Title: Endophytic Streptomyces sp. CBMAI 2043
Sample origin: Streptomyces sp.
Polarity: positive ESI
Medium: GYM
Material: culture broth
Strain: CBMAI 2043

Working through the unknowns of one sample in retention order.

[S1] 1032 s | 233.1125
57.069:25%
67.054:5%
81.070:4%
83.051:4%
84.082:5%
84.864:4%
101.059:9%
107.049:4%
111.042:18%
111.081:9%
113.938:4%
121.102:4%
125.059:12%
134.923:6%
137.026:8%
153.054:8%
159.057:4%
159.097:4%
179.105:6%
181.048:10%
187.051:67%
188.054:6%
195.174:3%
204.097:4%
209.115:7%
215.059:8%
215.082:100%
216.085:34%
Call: Fragments with one fitting formula: 101.059 C5H9O2+, 57.069 C4H9+.

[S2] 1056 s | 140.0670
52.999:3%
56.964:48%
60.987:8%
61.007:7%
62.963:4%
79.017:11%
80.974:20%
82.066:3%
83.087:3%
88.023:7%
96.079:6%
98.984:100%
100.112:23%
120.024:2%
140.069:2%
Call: Ion formula probably C5H11NNaO2+. This spectrum alone may not be enough to confirm it. Much of the strong signal is not assigned to this ion.

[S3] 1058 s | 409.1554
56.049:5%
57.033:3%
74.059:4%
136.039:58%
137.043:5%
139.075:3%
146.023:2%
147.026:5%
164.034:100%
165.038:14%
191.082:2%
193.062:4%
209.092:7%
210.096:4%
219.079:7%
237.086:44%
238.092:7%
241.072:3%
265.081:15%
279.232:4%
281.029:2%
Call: Tentatively CCC1C(=O)OC(C)C(NC(=O)c2cccc(NC=O)c2O)C(=O)OC(C)C1O (C19H24N2O8, [M+H]+). Class: Benzene and substituted derivatives.
Structure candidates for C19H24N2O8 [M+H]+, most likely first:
- CCC1C(=O)OC(C)C(NC(=O)c2cccc(NC=O)c2O)C(=O)OC(C)C1O 0.61
- CCC1OC(=O)C(NC(=O)c2cccc(NC=O)c2O)C(C)OC(=O)C(C)C1O (in silico) 0.03
- none of these 0.36
Peak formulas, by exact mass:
- 56.049: C3H6N+
- 136.039: C7H6NO2+
- 164.034: C8H6NO3+
- 209.092: C10H13N2O3+
- 237.086: C11H13N2O4+

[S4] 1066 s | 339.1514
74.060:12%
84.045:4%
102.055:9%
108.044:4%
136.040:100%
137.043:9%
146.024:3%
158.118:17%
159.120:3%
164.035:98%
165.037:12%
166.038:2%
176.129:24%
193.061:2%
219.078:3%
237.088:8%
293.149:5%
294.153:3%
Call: Ion C16H23N2O6+, likely [M+H]+ of C16H22N2O6; structure open.
Peak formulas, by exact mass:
- 74.060: C3H8NO+
- 84.045: C4H6NO+
- 102.055: C4H8NO2+
- 136.040: C7H6NO2+
- 158.118: C8H16NO2+
- 164.035: C8H6NO3+
- 176.129: C8H18NO3+
- 293.149: C15H21N2O4+ (CH2O2 lost)

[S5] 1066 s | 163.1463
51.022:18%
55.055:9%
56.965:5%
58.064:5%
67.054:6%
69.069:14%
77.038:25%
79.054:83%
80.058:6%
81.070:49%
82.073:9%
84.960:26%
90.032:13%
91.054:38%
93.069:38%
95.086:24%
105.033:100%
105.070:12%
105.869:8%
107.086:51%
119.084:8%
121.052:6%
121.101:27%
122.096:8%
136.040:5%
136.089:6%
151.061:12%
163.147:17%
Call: The ion is C12H19+.
Peak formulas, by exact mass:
- 51.022: C4H3+
- 55.055: C4H7+
- 67.054: C5H7+ (C7H12 lost)
- 69.069: C5H9+ (C7H10 lost)
- 77.038: C6H5+ (C6H14 lost)
- 79.054: C6H7+ (C6H12 lost)
- 81.070: C6H9+ (C6H10 lost)
- 91.054: C7H7+ (C5H12 lost)
- 93.069: C7H9+ (C5H10 lost)
- 95.086: C7H11+ (C5H8 lost)
- 105.070: C8H9+ (C4H10 lost)
- 107.086: C8H11+ (C4H8 lost)
- 121.101: C9H13+ (C3H6 lost)
- 163.147: precursor

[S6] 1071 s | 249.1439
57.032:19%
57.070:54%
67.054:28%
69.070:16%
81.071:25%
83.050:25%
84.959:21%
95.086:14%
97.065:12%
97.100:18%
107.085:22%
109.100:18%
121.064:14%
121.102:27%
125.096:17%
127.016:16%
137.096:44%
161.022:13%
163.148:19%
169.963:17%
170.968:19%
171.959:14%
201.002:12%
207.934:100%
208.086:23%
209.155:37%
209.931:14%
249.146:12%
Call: Fragments with one fitting formula: 163.148 C12H19+, 97.065 C6H9O+, 83.050 C5H7O+, 69.070 C5H9+, 57.070 C4H9+.

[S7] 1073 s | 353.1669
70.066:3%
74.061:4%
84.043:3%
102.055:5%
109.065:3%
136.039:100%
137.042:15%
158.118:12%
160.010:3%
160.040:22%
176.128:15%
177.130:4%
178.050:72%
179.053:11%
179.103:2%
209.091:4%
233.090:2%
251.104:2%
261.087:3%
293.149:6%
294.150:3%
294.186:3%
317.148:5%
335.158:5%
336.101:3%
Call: Ion C17H25N2O6+, likely [M+H]+ of C17H24N2O6; structure open.
Structure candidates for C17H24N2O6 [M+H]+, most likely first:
- CCCCOC(=O)C(NC(=O)c1cccc(NC(C)=O)c1O)C(C)O (in silico) 0.10
- none of these 0.90
Peak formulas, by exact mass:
- 102.055: C4H8NO2+
- 136.039: C7H6NO2+
- 158.118: C8H16NO2+
- 160.040: C9H6NO2+
- 176.128: C8H18NO3+
- 178.050: C9H8NO3+
- 209.091: C10H13N2O3+
- 293.149: C15H21N2O4+ (C2H4O2 lost)

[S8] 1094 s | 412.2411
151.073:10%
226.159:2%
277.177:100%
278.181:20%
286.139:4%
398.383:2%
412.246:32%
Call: Formula candidates: C21H38N3OS2+, score 0.19.
